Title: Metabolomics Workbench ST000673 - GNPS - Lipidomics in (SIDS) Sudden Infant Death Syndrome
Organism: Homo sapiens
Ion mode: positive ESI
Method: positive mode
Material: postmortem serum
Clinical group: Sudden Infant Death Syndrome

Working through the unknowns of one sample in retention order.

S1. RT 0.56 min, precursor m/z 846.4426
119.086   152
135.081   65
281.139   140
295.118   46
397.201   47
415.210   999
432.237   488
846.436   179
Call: Low-mass fragments fit 135.081 C9H11O+, 119.086 C9H11+. No confident formula. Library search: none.

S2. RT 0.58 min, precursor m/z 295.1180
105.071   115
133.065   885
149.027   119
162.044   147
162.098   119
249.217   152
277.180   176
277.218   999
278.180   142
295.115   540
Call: Precursor loses C6H10O5 to 133.065. No confident formula. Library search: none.

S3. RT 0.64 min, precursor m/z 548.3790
125.096   21
171.102   82 (C9H15O3+)
239.165   22
257.175   239 (C14H25O4+)
343.248   119 (C19H35O5+)
427.269   239
513.341   999 (C28H49O8+ (loss of H2O + NH3))
531.352   358 (C28H51O9+ (loss of NH3))
548.378   259 (C28H54NO9+ precursor)
Call: Likely formula C28H50O9 ([M+NH4]+, ion C28H54NO9+). (p = 0.83)

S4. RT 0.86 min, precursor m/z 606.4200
171.102   51 (C9H15O3+)
257.175   71 (C14H25O4+)
315.217   164 (C17H31O5+)
343.248   86 (C19H35O5+)
427.268   70
485.311   154
513.342   226 (C28H49O8+ (loss of C3H11NO2))
571.382   999 (C31H55O9+ (loss of H2O + NH3))
589.393   63 (C31H57O10+ (loss of NH3))
606.419   302 (C31H60NO10+ precursor)
Call: Likely formula C31H56O10 ([M+NH4]+, ion C31H60NO10+). (p = 0.74)

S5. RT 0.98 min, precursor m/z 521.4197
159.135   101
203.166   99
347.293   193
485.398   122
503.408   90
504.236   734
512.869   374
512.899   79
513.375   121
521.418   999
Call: Best ion formula, uncertain: C32H57O5+.

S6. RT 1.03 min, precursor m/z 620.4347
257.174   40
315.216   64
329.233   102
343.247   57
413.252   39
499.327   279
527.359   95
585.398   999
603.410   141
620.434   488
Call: Precursor loses NH3 to 603.410, H2O + NH3 to 585.398. No confident formula. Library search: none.

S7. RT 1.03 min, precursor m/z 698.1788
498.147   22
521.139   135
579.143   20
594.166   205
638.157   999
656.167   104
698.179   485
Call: Ranked ion formulas (unconfirmed): C26H36NO21+, score 0.10. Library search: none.

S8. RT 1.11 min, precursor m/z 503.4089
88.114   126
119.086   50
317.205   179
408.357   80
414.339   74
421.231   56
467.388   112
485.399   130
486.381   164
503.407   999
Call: Best ion formula, uncertain: C32H55O4+.
